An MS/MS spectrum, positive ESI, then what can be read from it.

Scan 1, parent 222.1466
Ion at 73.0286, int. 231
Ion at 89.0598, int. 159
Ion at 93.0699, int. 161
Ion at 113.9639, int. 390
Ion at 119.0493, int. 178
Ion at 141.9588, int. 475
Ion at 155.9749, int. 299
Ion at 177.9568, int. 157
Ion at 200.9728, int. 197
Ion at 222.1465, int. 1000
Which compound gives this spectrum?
Likely inorganic or metal-containing ion. A better scan would help confirm this. Estimated probability 0.78. RT = 4.4 min

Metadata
Instrument: Q Exactive
Study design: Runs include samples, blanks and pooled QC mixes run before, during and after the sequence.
Method: middle of sequence
Run type: blank
Data set: Laboratory UC Berkeley Metabolomics
